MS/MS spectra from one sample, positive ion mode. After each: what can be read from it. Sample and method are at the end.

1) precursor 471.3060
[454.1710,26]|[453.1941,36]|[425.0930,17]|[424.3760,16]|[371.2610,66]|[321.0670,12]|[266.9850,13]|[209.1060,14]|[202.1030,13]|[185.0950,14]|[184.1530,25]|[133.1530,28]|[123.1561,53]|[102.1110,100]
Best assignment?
Unassigned. RT 10.8 min.

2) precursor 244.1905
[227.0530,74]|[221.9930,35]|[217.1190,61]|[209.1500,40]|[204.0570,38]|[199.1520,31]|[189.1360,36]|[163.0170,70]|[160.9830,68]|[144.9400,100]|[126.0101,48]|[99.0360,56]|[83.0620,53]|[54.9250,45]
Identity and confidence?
Ion formula probably C13H26NO3+. Some main peaks are unassigned, so the spectrum may be mixed. RT 10.7 min.

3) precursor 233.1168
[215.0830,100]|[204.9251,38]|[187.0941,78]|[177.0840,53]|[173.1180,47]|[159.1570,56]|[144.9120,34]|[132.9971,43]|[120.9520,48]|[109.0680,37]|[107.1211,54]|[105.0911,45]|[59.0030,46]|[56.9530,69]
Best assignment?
Not annotated. RT 10.7 min.

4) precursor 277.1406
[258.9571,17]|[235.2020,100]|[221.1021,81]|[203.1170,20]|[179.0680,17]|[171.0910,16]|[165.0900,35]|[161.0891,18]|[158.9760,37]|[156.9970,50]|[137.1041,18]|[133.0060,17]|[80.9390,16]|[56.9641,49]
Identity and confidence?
Not annotated. RT 10.7 min.

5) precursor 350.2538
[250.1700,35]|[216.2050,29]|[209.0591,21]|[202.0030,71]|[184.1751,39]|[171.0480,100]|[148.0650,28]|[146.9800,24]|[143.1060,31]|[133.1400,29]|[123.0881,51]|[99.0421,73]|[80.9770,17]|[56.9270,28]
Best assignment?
No confident match or formula. RT 10.8 min.

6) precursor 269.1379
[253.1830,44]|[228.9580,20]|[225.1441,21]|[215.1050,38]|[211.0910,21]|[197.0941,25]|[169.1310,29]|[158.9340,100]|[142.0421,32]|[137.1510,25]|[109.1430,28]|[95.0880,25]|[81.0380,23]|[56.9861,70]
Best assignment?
Precursor loses 3 H2O to 215.1050. RT 10.8 min.

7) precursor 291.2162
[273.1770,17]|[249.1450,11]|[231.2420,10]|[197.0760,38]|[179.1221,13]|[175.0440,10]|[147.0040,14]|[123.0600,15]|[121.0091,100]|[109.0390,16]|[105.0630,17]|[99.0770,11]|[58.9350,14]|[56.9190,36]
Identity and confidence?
Unassigned. RT 10.8 min.

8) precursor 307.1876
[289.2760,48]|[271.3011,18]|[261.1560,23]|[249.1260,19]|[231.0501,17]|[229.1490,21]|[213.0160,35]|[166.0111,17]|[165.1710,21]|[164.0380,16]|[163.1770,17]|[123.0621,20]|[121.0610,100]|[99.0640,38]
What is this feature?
Ion formula probably C16H28NaO4+. Another ion of the same compound would help confirm this. RT 10.8 min.

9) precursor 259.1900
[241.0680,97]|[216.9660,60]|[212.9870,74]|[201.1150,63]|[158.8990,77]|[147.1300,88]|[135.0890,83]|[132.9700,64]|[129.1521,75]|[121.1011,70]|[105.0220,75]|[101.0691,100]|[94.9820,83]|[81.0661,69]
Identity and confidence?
No annotation. RT 10.6 min.

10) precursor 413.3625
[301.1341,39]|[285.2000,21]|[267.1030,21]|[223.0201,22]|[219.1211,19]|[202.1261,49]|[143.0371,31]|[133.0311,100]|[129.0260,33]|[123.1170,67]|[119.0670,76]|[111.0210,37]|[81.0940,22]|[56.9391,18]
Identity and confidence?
Unassigned. RT 10.8 min.

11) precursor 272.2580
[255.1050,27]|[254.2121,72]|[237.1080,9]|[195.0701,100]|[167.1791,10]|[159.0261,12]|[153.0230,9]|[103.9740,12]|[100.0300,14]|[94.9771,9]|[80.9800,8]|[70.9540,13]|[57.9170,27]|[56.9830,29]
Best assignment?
Ion formula probably C16H34NO2+. Some main peaks are unassigned, so the spectrum may be mixed. RT 10.8 min.

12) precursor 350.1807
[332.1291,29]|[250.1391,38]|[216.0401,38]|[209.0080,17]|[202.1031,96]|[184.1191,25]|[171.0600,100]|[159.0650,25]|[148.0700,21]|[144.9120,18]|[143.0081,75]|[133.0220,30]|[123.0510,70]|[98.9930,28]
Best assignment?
Unassigned. RT 10.6 min.

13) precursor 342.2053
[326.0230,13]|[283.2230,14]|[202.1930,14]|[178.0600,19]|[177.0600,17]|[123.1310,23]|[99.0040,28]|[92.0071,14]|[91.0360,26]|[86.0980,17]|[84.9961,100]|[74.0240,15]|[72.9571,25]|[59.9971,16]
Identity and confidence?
Unassigned. RT 10.6 min.

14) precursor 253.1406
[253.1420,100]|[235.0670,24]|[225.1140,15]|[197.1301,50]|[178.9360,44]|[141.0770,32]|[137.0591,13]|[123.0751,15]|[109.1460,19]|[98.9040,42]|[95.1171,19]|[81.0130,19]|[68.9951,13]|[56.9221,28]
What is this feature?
No annotation. RT 10.8 min.

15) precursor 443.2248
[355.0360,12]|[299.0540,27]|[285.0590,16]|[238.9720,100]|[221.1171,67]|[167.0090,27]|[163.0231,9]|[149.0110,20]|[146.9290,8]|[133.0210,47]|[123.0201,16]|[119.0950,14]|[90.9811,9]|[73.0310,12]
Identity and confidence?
Likely siloxane background ion. This scan alone may not settle the call. (p = 0.93). RT 10.6 min.

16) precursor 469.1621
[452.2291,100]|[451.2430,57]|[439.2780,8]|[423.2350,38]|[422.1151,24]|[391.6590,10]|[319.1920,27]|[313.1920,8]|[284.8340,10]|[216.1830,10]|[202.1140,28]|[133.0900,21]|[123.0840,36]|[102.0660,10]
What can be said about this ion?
Unknown. RT 10.5 min.

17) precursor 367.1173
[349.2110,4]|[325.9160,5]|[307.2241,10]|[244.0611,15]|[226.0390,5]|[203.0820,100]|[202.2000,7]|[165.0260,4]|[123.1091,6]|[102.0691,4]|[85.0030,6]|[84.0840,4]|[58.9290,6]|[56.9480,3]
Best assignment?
Ion formula probably C21H19O6+. This scan alone may not settle the call. Some main peaks are unassigned, so the spectrum may be mixed. RT 10.6 min.

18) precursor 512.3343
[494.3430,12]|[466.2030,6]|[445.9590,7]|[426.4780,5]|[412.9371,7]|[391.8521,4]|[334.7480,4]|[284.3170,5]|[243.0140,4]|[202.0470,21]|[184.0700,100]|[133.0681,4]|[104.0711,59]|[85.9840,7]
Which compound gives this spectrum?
Ion formula probably C24H51NO8P+. RT 10.6 min.

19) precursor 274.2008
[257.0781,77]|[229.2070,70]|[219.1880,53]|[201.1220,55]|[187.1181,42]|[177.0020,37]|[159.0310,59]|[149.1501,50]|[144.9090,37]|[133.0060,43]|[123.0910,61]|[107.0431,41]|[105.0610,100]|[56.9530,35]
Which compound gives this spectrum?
No confident match or formula. RT 10.8 min.

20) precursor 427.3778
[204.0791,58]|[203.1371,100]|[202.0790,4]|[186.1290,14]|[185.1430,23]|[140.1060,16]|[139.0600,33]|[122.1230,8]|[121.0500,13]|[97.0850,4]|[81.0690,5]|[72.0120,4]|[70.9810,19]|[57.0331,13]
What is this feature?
Composition C26H51O4+; not identified further. This scan alone may not settle the call. Some main peaks are unassigned, so the spectrum may be mixed. RT 10.5 min.

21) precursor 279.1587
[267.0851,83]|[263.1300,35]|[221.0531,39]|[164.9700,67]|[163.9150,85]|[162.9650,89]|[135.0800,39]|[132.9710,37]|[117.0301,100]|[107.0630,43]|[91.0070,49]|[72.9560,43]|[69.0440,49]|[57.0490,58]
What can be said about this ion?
No annotation. RT 10.5 min.

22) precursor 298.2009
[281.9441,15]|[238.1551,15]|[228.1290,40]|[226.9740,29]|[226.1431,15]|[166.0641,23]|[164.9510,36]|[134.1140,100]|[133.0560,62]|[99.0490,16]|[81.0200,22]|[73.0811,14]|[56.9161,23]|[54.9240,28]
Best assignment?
Ion formula probably C16H28NO4+. Some main peaks are unassigned, so the spectrum may be mixed. RT 10.7 min.

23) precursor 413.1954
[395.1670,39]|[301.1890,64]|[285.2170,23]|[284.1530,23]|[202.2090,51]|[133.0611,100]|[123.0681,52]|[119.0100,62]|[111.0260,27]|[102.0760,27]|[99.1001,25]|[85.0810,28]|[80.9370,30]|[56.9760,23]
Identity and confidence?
Ion formula probably C24H29O6+. Another ion of the same compound would help confirm this. RT 10.5 min.

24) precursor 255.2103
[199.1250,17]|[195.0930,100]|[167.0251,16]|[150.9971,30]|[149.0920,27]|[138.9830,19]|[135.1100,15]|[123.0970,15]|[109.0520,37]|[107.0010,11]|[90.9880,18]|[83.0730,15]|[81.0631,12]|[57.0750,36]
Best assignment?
Unknown. RT 10.7 min.

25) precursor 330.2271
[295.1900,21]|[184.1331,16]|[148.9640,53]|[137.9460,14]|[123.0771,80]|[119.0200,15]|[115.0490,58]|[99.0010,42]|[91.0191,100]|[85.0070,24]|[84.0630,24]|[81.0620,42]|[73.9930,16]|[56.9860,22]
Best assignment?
Ion formula probably C17H32NO5+. Some main peaks are unassigned, so the spectrum may be mixed. RT 10.6 min.

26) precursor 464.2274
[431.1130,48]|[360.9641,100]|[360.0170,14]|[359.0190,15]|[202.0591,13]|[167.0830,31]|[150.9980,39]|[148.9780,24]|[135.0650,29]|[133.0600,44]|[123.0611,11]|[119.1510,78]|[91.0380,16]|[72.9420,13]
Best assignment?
Not annotated. RT 10.7 min.

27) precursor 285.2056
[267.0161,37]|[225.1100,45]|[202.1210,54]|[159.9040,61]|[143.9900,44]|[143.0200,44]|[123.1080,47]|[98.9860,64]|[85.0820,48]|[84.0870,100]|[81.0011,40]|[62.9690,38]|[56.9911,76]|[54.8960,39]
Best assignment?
Ion formula probably C16H29O4+. Another ion of the same compound would help confirm this. Some main peaks are unassigned, so the spectrum may be mixed. RT 10.7 min.

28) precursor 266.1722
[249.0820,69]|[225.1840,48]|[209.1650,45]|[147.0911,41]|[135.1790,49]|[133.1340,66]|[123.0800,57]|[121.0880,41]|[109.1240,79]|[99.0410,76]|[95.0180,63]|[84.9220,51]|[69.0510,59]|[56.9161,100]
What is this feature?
Not annotated. RT 10.6 min.

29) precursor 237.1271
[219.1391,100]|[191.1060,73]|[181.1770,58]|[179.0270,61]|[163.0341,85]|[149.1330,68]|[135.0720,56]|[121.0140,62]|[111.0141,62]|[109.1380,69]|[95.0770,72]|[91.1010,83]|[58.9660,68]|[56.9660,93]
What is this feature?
Not annotated. RT 10.7 min.

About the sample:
Organism or sample type: Homo sapiens
Mass spectrometer: Orbitrap Eclipse
Material: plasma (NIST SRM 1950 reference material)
Method: MS/MS in quadrupole linear ion trap
Data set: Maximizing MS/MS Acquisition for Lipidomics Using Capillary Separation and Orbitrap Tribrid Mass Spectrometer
